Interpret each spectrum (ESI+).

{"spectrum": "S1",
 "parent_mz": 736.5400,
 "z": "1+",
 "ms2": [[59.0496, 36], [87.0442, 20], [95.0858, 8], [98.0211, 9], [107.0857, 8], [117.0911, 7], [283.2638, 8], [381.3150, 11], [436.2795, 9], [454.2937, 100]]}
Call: By mass alone: 107.0857 C8H11+, 95.0858 C7H11+, 87.0442 C4H7O2+, 59.0496 C3H7O+. No confident formula. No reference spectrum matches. It comes off at 6.7 min.

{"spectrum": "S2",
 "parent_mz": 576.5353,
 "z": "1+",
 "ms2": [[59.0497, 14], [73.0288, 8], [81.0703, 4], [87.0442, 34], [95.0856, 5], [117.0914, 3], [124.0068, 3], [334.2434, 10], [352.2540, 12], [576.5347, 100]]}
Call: By mass alone: 117.0914 C6H13O2+, 95.0856 C7H11+, 87.0442 C4H7O2+, 81.0703 C6H9+, 73.0288 C3H5O2+, 59.0497 C3H7O+. No confident formula. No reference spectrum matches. It comes off at 6.8 min.

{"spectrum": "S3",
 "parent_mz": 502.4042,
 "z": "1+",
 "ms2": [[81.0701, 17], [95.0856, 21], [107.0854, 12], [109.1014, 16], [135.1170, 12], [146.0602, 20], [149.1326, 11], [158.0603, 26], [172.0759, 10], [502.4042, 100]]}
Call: Tentative composition C35H52NO+. Estimated probability 0.68. It comes off at 6.9 min.
Peak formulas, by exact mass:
- 502.4042: precursor
- 172.0759: C11H10NO+
- 158.0603: C10H8NO+
- 149.1326: C11H17+
- 146.0602: C9H8NO+
- 135.1170: C10H15+
- 109.1014: C8H13+
- 107.0854: C8H11+
- 95.0856: C7H11+
- 81.0701: C6H9+
Candidates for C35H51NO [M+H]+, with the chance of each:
- CC(C)CCCC(C)C1CCC2C3CC=C4CC(C5C(=O)Nc6ccccc65)CCC4(C)C3CCC12C (in silico), p=0.09
- CC(C)CCCC(C)C1CCC2C3CC=C4CC(c5c[nH]c6ccc(O)cc56)CCC4(C)C3CCC12C (in silico), p=0.03
- none of these, p=0.88

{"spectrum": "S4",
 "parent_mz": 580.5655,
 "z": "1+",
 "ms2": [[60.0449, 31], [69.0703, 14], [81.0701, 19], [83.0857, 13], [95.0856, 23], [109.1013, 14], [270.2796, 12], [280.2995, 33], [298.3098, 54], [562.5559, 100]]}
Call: Tentatively the lipid Cer 37:1;O2 (C37H73NO3, [M+H]+). Estimated probability 0.63. It comes off at 6.9 min.
Peak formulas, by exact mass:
- 562.5559: C37H72NO2+ loss of H2O
- 298.3098: C19H40NO+
- 280.2995: C19H38N+
- 270.2796: C17H36NO+
- 109.1013: C8H13+
- 95.0856: C7H11+
- 83.0857: C6H11+
- 81.0701: C6H9+
- 69.0703: C5H9+
- 60.0449: C2H6NO+

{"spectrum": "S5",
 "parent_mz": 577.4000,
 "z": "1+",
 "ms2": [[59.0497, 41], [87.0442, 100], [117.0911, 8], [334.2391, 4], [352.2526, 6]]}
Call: By mass alone: 87.0442 C4H7O2+, 59.0497 C3H7O+. Tentative formulas, best first: C36H53N2O4+ 0.18. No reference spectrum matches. It comes off at 7.0 min.

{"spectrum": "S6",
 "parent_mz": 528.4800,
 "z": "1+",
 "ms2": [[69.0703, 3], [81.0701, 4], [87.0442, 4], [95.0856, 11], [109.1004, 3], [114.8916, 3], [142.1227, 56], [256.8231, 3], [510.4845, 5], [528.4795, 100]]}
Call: By mass alone: 95.0856 C7H11+, 87.0442 C4H7O2+, 81.0701 C6H9+, 69.0703 C5H9+. Tentative formulas, best first: C35H62NO2+ 0.35; C32H66NO2S+ 0.09. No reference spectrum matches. It comes off at 7.0 min.

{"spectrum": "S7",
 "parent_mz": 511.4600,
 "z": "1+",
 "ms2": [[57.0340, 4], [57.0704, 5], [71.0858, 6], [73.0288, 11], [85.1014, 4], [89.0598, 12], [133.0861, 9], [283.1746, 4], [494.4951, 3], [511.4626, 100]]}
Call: By mass alone: 89.0598 C4H9O2+, 85.1014 C6H13+, 73.0288 C3H5O2+, 71.0858 C5H11+, 57.0704 C4H9+, 57.0340 C3H5O+. Commonly read as 89.0598 (polyethylene glycol unit), though other structures fit. No confident formula. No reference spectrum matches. It comes off at 7.2 min.

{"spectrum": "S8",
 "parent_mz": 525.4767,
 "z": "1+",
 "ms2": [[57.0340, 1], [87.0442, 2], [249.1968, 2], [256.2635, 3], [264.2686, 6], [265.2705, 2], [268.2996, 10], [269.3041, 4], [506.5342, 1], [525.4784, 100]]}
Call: By mass alone: 87.0442 C4H7O2+, 57.0340 C3H5O+. No confident formula. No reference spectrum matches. It comes off at 7.3 min.

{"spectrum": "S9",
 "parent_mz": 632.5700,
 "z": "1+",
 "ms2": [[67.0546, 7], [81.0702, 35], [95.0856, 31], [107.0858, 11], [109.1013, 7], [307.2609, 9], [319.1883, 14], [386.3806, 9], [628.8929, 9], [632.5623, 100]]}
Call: By mass alone: 109.1013 C8H13+, 107.0858 C8H11+, 95.0856 C7H11+, 81.0702 C6H9+, 67.0546 C5H7+. No confident formula. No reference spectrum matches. It comes off at 7.4 min.

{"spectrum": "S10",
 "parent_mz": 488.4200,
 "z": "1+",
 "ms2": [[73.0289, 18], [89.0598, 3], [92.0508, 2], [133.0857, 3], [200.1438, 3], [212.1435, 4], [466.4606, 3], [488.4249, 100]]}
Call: By mass alone: 89.0598 C4H9O2+, 73.0289 C3H5O2+. Commonly read as 89.0598 (polyethylene glycol unit), though other structures fit. No confident formula. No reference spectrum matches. It comes off at 7.5 min.

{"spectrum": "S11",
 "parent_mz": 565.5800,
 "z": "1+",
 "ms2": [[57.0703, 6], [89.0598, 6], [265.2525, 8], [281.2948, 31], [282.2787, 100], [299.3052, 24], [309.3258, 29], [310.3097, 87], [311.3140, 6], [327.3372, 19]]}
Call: By mass alone: 89.0598 C4H9O2+, 57.0703 C4H9+. No confident formula. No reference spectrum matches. It comes off at 7.6 min.

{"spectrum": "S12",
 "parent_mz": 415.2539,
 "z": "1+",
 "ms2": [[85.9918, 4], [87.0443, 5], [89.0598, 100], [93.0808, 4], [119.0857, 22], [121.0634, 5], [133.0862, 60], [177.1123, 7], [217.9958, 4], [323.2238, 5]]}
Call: Likely Nonaethylene glycol, OCCOCCOCCOCCOCCOCCOCCOCCOCCO (C18H38O10, [M+H]+). Estimated probability 0.88. It comes off at 8.0 min.
Peak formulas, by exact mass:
- 177.1123: C8H17O4+ (piece *CCOCCOCCOCCO)
- 133.0862: C6H13O3+ (piece *CCOCCOCCO)
- 119.0857: C9H11+
- 89.0598: C4H9O2+ (piece *CCOCCO)
- 87.0443: C4H7O2+
Candidates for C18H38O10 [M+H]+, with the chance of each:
- Nonaethylene glycol, OCCOCCOCCOCCOCCOCCOCCOCCOCCO, p=0.88
- none of these, p=0.12

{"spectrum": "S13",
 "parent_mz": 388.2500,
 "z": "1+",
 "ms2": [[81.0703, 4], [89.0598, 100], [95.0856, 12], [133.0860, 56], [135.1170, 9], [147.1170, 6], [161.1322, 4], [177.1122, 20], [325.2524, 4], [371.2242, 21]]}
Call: Neutral losses: NH3 to 371.2242. By mass alone: 147.1170 C11H15+, 135.1170 C10H15+, 95.0856 C7H11+, 89.0598 C4H9O2+. Commonly read as 89.0598 (polyethylene glycol unit), though other structures fit. Tentative formulas, best first: C20H38NO4S+ 0.25. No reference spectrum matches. It comes off at 8.2 min.

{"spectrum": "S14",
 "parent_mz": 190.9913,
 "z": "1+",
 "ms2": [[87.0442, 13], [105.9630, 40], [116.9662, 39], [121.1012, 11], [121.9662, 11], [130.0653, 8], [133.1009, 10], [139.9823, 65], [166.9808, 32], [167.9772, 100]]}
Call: Reads as inorganic or metal-containing ion. Estimated probability 0.80. It comes off at 8.2 min.

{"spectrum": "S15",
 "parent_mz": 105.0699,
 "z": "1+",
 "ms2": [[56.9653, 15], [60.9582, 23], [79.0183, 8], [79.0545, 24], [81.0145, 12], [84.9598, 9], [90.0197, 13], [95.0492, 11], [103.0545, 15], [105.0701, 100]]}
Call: The ion is C8H9+. This scan alone may not settle the call. It comes off at 8.2 min.

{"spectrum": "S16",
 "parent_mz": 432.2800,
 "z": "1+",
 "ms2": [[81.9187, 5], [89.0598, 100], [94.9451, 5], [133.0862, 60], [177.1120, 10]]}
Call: Likely Nonaethylene glycol, OCCOCCOCCOCCOCCOCCOCCOCCOCCO (C18H38O10, [M+NH4]+). Class: Organooxygen compounds. Estimated probability 0.86. It comes off at 8.4 min.
Peak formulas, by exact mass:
- 177.1120: C8H17O4+ (piece *CCOCCOCCOCCO)
- 133.0862: C6H13O3+ (piece *CCOCCOCCO)
- 89.0598: C4H9O2+ (piece *CCOCCO)
Candidates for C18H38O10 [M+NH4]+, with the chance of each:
- Nonaethylene glycol, OCCOCCOCCOCCOCCOCCOCCOCCOCCO, p=0.86
- none of these, p=0.14

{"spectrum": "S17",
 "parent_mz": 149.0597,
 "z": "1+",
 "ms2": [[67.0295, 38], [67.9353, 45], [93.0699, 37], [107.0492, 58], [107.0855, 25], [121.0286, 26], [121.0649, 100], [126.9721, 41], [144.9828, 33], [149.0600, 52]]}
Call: Ion C9H9O2+, likely [M+H]+ of C9H8O2; structure open. Estimated probability 0.70. It comes off at 9.0 min.
Peak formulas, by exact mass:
- 149.0600: precursor
- 121.0649: C8H9O+ loss of CO
- 121.0286: C7H5O2+ loss of C2H4
- 107.0492: C7H7O+ loss of C2H2O
- 93.0699: C7H9+ loss of C2O2
Candidates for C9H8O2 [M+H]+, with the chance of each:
- 3-Isochromanone, O=C1Cc2ccccc2CO1, p=0.08
- 3H-1,2-benzodioxepine, C1=Cc2ccccc2OOC1, p=0.05
- 4-Chromanone, O=C1CCOc2ccccc21, p=0.04
- none of these, p=0.83

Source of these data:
Source: Homo sapiens
Instrument: Q Exactive
Study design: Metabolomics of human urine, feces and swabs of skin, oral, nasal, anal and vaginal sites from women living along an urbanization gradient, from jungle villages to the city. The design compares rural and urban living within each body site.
Sample: method: C18 positive ESI, Q Exactive; clinical group: healthy; extract: ethanol-water (9:1); material: feces
Data set: Amerindians UrbanizationGradient
Keywords: feces, urine, skin, urban
